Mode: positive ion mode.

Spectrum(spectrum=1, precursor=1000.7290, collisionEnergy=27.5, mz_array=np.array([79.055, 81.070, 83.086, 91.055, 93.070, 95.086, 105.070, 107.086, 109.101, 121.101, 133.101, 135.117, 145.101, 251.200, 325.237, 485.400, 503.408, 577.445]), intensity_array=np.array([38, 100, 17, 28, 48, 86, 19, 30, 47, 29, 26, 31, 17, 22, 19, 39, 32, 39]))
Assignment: Small ions: 109.101 C8H13+, 95.086 C7H11+, 93.070 C7H9+, 81.070 C6H9+, 79.055 C6H7+.

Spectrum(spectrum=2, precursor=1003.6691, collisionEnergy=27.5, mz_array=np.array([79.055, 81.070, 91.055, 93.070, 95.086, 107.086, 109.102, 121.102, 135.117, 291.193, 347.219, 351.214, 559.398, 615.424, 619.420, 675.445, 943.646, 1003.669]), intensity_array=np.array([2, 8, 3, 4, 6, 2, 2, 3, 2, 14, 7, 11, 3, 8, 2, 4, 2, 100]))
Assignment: Small ions: 121.102 C9H13+, 109.102 C8H13+, 95.086 C7H11+, 93.070 C7H9+, 81.070 C6H9+.

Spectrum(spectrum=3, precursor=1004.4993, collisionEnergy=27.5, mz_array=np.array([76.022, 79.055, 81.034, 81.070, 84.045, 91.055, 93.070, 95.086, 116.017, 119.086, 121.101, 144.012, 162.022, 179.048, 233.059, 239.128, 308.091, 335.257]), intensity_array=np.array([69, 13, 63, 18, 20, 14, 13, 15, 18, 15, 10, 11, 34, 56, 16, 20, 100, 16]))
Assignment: Small ions: 119.086 C9H11+, 95.086 C7H11+, 84.045 C4H6NO+, 81.070 C6H9+, 81.034 C5H5O+. Commonly read as 84.045 (glutamate or glutamine fragment), though other structures fit.

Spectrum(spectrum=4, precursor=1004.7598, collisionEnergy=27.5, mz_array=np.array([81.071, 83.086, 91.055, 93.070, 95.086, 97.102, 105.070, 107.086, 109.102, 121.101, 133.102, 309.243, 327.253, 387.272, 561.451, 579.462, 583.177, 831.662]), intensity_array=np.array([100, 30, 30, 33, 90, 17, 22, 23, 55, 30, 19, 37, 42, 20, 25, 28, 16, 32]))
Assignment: Small ions: 121.101 C9H13+, 109.102 C8H13+, 95.086 C7H11+, 93.070 C7H9+, 81.071 C6H9+.

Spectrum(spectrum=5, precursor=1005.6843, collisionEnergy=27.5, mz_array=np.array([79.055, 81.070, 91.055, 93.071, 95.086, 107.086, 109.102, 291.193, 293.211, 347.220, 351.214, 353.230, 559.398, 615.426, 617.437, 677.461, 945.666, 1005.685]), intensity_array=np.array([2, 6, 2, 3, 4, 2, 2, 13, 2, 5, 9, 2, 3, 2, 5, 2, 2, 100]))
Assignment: Mass differences fit C2H4O2 to 945.666. Small ions: 109.102 C8H13+, 107.086 C8H11+, 93.071 C7H9+, 81.070 C6H9+, 79.055 C6H7+.

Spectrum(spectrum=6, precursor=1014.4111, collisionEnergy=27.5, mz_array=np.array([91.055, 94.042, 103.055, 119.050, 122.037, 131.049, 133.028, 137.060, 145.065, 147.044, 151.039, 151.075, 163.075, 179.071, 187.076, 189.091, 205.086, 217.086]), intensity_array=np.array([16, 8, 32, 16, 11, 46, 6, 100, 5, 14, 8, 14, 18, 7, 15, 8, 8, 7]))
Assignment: Peaks explained: 163.075 C10H11O2+, 137.060 C8H9O2+, 131.049 C9H7O+, 103.055 C8H7+. Ion C54H64NO18+, likely [M+NH4]+ of C54H60O18; structure open.

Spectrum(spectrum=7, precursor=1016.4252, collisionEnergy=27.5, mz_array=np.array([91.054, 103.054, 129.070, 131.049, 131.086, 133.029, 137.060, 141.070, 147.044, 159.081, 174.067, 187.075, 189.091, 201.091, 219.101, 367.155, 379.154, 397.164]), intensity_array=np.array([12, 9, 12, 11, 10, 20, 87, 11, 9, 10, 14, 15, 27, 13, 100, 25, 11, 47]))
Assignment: Small ions: 141.070 C11H9+, 131.086 C10H11+, 129.070 C10H9+, 103.054 C8H7+, 91.054 C7H7+.

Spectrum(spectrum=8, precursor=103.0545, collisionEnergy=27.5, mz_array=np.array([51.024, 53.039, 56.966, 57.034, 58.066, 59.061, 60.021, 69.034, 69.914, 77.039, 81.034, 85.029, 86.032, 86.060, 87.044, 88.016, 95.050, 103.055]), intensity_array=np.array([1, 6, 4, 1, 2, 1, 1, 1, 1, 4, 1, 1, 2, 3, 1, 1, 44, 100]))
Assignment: Ion formula probably C8H7+. The call may need more than this one scan.

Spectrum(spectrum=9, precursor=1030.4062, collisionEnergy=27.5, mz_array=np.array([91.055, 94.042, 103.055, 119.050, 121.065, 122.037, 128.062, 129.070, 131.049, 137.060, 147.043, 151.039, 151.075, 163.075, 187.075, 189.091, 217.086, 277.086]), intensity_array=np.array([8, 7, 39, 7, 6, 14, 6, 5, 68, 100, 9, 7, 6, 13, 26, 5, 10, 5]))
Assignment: Small ions: 129.070 C10H9+, 121.065 C8H9O+, 103.055 C8H7+, 91.055 C7H7+.

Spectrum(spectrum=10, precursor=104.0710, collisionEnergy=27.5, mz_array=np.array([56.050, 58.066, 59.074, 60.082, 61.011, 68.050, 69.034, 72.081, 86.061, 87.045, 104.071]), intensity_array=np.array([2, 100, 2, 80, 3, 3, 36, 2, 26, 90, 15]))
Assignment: Mass differences fit NH3 to 87.045, H2O + NH3 to 69.034, CO2 to 60.082, CH2O2 to 58.066. Fragments: 87.045 C4H7O2+, 58.066 C3H8N+. Ion C4H10NO2+, likely [M+H]+ of C4H9NO2; structure open.

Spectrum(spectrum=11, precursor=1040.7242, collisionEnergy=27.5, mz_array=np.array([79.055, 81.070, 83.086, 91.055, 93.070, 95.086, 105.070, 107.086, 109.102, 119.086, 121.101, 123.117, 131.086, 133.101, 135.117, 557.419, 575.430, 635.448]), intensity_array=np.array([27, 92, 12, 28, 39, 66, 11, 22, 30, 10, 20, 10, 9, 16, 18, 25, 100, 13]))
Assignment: Small ions: 109.102 C8H13+, 95.086 C7H11+, 93.070 C7H9+, 91.055 C7H7+, 81.070 C6H9+. Commonly read as 91.055 (benzyl or tropylium), though other structures fit.

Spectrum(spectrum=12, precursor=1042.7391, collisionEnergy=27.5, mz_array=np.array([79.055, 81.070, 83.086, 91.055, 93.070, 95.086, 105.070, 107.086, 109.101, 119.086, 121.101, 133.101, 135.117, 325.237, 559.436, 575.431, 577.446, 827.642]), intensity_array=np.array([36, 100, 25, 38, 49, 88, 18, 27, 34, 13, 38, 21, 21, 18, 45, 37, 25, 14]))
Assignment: Small ions: 121.101 C9H13+, 95.086 C7H11+, 93.070 C7H9+, 91.055 C7H7+, 81.070 C6H9+. Commonly read as 91.055 (benzyl or tropylium), though other structures fit.

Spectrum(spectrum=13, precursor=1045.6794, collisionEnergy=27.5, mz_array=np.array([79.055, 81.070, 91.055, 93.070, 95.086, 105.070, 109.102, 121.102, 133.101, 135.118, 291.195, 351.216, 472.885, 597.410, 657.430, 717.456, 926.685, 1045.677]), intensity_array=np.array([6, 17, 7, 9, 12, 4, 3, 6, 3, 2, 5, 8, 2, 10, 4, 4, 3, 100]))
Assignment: Small ions: 121.102 C9H13+, 105.070 C8H9+, 95.086 C7H11+, 93.070 C7H9+, 81.070 C6H9+.

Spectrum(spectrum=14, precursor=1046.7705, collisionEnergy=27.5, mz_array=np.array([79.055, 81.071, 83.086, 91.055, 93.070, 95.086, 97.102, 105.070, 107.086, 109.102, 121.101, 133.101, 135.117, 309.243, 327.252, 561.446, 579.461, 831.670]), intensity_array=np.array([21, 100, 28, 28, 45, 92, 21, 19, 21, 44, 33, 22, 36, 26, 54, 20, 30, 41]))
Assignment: Small ions: 135.117 C10H15+, 109.102 C8H13+, 95.086 C7H11+, 93.070 C7H9+, 81.071 C6H9+.

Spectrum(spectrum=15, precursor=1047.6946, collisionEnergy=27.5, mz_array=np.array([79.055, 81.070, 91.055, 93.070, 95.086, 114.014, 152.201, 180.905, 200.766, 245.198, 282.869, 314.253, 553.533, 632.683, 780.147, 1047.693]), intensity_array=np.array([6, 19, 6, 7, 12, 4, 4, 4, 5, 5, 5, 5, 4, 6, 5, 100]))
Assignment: Small ions: 95.086 C7H11+, 93.070 C7H9+, 91.055 C7H7+, 81.070 C6H9+, 79.055 C6H7+. Commonly read as 91.055 (benzyl or tropylium), though other structures fit.

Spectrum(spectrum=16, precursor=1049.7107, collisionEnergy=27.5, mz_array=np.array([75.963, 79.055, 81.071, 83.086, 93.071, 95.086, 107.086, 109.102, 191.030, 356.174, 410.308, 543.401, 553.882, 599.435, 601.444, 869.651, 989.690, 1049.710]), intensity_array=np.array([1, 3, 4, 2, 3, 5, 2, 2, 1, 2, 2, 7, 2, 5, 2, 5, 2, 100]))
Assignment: Mass differences fit C2H4O2 to 989.690, C6H12O6 to 869.651. Small ions: 107.086 C8H11+, 83.086 C6H11+.

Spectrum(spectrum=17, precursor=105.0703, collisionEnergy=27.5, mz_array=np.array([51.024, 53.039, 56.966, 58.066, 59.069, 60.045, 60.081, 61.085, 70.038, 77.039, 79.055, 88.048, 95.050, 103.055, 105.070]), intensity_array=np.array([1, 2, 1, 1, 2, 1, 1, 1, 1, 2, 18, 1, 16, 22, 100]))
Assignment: Small ions: 103.055 C8H7+, 79.055 C6H7+.

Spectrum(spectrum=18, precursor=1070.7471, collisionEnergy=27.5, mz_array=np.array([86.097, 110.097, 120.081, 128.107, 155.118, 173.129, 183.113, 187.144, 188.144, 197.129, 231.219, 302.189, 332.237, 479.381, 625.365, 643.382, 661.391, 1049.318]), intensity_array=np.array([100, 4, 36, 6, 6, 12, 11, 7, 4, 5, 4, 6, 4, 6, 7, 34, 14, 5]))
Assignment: Small ions: 173.129 C8H17N2O2+, 155.118 C8H15N2O+, 128.107 C7H14NO+, 120.081 C8H10N+, 86.097 C5H12N+. Commonly read as 120.081 (phenylalanine immonium), 86.097 (leucine or isoleucine immonium), though other structures fit.

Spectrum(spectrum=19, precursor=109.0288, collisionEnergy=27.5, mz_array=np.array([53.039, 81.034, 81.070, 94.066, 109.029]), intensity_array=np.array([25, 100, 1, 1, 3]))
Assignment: Mass differences fit CO to 81.034. Fragment formulas: 81.034 C5H5O+, 53.039 C4H5+. Ion C6H5O2+, likely [M+H]+ of C6H4O2; structure open.
Possible structures for C6H4O2 [M+H]+ (probability): 0.34 1,4-benzoquinone, O=C1C=CC(=O)C=C1; 0.04 1,2-Benzoquinone, O=C1C=CC=CC1=O; 0.62 something else

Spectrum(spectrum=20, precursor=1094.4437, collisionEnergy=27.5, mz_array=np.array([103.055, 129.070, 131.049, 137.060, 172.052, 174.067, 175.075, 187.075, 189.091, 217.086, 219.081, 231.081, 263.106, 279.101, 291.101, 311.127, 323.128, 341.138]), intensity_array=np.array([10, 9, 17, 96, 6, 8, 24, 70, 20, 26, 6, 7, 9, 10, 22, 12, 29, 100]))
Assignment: Small ions: 129.070 C10H9+, 103.055 C8H7+.

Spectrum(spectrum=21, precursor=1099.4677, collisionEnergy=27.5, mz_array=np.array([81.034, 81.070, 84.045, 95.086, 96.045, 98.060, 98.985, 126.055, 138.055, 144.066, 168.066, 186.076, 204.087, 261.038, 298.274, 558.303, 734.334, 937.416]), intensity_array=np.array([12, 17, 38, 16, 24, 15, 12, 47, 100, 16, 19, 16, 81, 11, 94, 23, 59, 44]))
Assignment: Mass differences fit C6H10O5 to 937.416. Small ions: 168.066 C8H10NO3+, 138.055 C7H8NO2+, 126.055 C6H8NO2+, 96.045 C5H6NO+, 84.045 C4H6NO+. Commonly read as 84.045 (glutamate or glutamine fragment), though other structures fit.

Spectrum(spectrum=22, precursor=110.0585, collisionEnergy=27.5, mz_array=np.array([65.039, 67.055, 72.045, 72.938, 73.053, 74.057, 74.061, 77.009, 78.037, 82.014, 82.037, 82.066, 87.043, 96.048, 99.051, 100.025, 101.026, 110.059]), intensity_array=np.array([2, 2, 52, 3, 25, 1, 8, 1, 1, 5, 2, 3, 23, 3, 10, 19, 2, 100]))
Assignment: Small ions: 82.066 C5H8N+, 74.061 C3H8NO+.

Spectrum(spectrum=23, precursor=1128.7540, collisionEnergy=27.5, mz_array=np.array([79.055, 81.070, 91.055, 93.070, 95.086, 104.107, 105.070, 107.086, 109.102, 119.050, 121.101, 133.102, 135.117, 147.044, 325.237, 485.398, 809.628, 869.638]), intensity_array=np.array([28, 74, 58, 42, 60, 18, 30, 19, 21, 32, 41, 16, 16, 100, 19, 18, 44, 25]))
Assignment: Small ions: 121.101 C9H13+, 95.086 C7H11+, 93.070 C7H9+, 91.055 C7H7+, 81.070 C6H9+. Commonly read as 91.055 (benzyl or tropylium), though other structures fit.

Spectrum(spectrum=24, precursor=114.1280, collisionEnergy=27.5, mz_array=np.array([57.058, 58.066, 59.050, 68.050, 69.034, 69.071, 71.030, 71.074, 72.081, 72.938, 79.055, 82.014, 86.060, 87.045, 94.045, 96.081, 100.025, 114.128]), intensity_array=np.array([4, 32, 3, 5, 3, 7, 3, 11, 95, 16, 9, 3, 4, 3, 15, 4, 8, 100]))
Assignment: Mass differences fit C3H6 to 72.081, C4H8 to 58.066. Assigned ions: 72.081 C4H10N+, 69.071 C5H9+, 58.066 C3H8N+. Ion formula probably C7H16N+.

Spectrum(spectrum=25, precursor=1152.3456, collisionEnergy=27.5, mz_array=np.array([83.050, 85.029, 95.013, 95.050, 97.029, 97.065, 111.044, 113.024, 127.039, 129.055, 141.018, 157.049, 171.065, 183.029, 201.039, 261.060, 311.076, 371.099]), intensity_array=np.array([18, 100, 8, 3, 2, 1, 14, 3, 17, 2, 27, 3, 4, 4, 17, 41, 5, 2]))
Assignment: Small ions: 141.018 C6H5O4+, 127.039 C6H7O3+, 111.044 C6H7O2+, 85.029 C4H5O2+, 83.050 C5H7O+.

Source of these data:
Source given for the study: Ginkgo biloba
Mass spectrometer: Q Exactive
Dataset: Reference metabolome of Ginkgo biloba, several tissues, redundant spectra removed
